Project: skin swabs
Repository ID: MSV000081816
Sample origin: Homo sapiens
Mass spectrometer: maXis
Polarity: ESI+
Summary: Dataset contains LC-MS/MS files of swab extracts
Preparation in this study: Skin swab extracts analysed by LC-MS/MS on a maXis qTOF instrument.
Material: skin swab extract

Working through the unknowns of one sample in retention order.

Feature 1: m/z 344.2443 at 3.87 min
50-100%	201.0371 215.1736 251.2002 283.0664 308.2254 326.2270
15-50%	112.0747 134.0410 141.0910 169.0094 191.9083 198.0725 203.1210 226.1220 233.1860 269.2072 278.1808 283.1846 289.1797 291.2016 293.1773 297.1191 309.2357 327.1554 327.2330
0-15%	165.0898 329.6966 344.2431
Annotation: Best ion formula, uncertain: C18H34NO5+. A better scan would help confirm this. Much of the strong signal is not assigned to this ion.

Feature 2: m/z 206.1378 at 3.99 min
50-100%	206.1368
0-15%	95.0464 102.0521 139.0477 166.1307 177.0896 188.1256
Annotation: The ion is C9H20NO4+. A better scan would help confirm this.

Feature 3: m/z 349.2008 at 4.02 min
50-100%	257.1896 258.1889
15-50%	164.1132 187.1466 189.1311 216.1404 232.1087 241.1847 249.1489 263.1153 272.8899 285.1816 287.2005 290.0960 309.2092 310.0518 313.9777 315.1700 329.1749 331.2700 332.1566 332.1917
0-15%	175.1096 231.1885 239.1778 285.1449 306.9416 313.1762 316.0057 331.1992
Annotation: Ion C20H29O5+, likely [M+H]+ of C20H28O5; structure open.

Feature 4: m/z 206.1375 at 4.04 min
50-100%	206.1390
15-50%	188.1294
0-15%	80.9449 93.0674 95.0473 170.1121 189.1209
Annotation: Tentatively Dexpanthenol, CC(C)(CO)C(O)C(=O)NCCCO (C9H19NO4, [M+H]+). Confidence 0.53.
Candidates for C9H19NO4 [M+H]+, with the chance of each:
Dexpanthenol, CC(C)(CO)C(O)C(=O)NCCCO, p=0.53
not listed, p=0.47
Annotated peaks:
95.0473 C6H7O+
188.1294 C9H18NO3+ (loss of H2O)
206.1390 C9H20NO4+ precursor

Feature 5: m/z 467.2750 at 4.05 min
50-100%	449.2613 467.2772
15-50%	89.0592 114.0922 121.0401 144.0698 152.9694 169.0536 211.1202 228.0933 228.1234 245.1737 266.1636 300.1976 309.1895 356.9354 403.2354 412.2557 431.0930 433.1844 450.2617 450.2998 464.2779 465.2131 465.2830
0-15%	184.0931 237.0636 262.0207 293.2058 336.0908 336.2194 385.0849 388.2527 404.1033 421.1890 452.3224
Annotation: Mass differences fit H2O to 449.2613. Fragments with one fitting formula: 89.0592 C4H9O2+. No confident formula. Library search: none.

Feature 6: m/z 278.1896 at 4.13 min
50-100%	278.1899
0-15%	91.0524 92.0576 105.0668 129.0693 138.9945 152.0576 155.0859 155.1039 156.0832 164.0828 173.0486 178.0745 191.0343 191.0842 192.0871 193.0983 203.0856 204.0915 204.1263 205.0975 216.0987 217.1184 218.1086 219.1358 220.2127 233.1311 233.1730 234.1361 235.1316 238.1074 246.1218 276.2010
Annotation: The ion is C20H24N+.

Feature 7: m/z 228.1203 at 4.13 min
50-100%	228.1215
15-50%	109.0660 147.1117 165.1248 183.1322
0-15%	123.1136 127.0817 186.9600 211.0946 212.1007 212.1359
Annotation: Best ion formula, uncertain: C9H19NNaO4+. Another ion of the same compound would help confirm this.

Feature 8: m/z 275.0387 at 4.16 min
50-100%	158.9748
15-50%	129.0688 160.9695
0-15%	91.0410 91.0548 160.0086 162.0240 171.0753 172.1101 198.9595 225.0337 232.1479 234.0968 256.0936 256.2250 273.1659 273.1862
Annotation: The ion is C16H13Cl2+. A better scan would help confirm this. Confidence 0.96.
Annotated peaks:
91.0548 C7H7+
129.0688 C10H9+
158.9748 C7H5Cl2+

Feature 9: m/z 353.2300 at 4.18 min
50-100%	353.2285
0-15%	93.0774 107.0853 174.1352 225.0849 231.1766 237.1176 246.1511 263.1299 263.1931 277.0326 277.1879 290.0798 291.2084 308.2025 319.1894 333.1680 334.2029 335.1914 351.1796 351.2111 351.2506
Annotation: Best ion formula, uncertain: C20H33O5+. A better scan would help confirm this.

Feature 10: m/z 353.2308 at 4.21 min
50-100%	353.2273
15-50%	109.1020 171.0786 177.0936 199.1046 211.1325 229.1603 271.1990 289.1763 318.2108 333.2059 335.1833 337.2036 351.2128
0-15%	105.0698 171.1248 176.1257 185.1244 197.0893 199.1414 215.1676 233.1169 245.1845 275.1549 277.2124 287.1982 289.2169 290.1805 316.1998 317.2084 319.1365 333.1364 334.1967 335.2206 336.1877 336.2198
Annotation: Best ion formula, uncertain: C20H33O5+.

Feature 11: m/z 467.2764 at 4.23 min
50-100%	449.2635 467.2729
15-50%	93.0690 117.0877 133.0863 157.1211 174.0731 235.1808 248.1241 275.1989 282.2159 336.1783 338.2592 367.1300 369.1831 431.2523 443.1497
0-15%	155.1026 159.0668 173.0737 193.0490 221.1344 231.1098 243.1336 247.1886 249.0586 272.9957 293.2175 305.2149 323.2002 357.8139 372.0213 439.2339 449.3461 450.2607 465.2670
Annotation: Mass differences fit H2O to 449.2635, 2 H2O to 431.2523. No confident formula. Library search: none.

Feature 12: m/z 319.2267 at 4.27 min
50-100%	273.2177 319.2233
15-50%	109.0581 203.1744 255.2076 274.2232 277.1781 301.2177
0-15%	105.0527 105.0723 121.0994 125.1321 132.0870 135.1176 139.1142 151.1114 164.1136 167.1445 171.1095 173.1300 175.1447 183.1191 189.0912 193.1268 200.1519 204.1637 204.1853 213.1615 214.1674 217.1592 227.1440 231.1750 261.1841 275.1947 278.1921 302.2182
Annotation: Ion C20H31O3+, likely [M+H]+ of C20H30O3; structure open. Confidence 0.80.
Candidates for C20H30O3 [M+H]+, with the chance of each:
Isosteviol, CC12CCC3C(CCC4C(C)(C(=O)O)CCCC34C)(CC1=O)C2, p=0.13
not listed, p=0.87
Annotated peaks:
105.0527 C4H9O3+
121.0994 C9H13+
125.1321 C9H17+
135.1176 C10H15+
151.1114 C10H15O+
167.1445 C11H19O+
189.0912 C12H13O2+
213.1615 C16H21+
217.1592 C15H21O+
231.1750 C16H23O+ (loss of C4H8O2)
255.2076 C19H27+ (loss of CH2O2 + H2O)
261.1841 C17H25O2+ (loss of C3H6O)
273.2177 C19H29O+ (loss of CH2O2)
277.1781 C17H25O3+ (loss of C3H6)
301.2177 C20H29O2+ (loss of H2O)
319.2233 C20H31O3+ precursor

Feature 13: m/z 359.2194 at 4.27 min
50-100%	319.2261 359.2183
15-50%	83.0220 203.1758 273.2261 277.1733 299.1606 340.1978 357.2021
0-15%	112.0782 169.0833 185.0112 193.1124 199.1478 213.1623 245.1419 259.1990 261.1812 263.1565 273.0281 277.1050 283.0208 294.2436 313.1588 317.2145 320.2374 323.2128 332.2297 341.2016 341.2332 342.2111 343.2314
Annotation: Best ion formula, uncertain: C20H32NaO4+.

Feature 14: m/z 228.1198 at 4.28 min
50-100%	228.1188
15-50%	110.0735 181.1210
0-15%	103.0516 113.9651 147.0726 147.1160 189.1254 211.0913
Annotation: The ion is C9H19NNaO4+. Another ion of the same compound would help confirm this.

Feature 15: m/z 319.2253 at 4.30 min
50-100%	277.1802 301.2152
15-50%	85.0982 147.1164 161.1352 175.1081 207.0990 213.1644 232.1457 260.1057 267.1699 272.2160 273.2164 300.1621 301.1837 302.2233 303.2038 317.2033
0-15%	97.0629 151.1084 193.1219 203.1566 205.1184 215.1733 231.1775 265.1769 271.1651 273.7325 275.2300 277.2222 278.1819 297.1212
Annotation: Ion C20H31O3+, likely [M+H]+ of C20H30O3; structure open. Confidence 0.75.
Annotated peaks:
97.0629 C6H9O+
147.1164 C11H15+
193.1219 C12H17O2+
207.0990 C12H15O3+
213.1644 C16H21+
265.1769 C16H25O3+ (loss of C4H6)
277.1802 C17H25O3+ (loss of C3H6)
301.2152 C20H29O2+ (loss of H2O)

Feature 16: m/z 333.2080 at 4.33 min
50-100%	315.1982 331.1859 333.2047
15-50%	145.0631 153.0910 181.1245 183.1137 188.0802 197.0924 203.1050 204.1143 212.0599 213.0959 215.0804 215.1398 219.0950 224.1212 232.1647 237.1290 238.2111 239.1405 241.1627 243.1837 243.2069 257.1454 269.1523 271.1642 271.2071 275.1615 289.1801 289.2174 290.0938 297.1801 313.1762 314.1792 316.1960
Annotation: The ion is C20H29O4+. A better scan would help confirm this. Much of the strong signal is not assigned to this ion.
